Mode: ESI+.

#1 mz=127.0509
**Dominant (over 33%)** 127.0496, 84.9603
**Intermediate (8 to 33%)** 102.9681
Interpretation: Tentative composition C5H7N2O2+. This scan alone may not settle the call. Elutes at 0.5 min.

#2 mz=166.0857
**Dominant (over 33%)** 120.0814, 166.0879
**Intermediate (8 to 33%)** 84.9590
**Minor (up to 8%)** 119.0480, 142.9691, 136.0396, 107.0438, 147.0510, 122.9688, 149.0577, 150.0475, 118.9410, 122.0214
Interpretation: C9H12NO2+; most likely C9H11NO2 as [M+H]+. No structure assigned. This scan alone may not settle the call. Elutes at 0.8 min.
Ranked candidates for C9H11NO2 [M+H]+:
- Phenylalanine, NC(Cc1ccccc1)C(=O)O (0.21)
- something else (0.79)
Fragment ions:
- m/z 119.0480 C8H7O+ loss of CH5NO
- m/z 120.0814 C8H10N+ loss of CH2O2
- m/z 136.0396 C7H6NO2+ loss of C2H6
- m/z 166.0879 precursor

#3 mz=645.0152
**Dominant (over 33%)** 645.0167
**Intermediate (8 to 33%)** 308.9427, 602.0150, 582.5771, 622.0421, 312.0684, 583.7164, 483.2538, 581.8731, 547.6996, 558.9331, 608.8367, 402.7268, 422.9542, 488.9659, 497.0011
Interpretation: Reads as inorganic or metal-containing ion. Elutes at 1.3 min.

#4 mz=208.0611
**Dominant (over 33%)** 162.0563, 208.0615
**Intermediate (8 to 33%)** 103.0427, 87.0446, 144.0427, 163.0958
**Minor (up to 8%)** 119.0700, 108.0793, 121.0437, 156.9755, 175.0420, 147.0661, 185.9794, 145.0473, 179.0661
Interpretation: Ion formula C10H10NO4+; adduct and structure open. This scan alone may not settle the call. Elutes at 1.4 min.

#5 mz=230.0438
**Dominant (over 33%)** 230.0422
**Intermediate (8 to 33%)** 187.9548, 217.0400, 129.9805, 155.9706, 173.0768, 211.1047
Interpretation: Tentative composition C10H9NNaO4+. Another ion of the same compound would help confirm this. Some main peaks are unassigned, so the spectrum may be mixed. Elutes at 1.4 min.

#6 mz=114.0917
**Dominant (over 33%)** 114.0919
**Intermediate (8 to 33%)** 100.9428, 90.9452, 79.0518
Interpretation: Tentative composition C6H12NO+. Elutes at 1.8 min.

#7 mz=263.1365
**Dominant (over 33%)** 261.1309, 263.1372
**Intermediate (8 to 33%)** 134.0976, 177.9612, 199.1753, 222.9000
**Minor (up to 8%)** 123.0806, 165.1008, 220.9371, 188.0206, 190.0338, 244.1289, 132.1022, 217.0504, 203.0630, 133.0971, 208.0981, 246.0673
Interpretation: Tentative composition C12H20N2NaO3+. Another ion of the same compound would help confirm this. Elutes at 2.0 min.

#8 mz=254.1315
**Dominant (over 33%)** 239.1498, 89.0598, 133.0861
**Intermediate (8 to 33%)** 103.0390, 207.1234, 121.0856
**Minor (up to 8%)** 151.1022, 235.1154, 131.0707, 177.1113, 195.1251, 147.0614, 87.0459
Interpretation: Unknown. Elutes at 2.0 min.

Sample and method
Source: Homo sapiens
Acquired on: maXis impact HD
Material: stool (fecal swab)
Extract: 90% ethanol-water
Method: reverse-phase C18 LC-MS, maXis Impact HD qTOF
Title: American Gut Phase 1 - Metabolomics
Keywords: human, stool, fecal, metabolome
Accession: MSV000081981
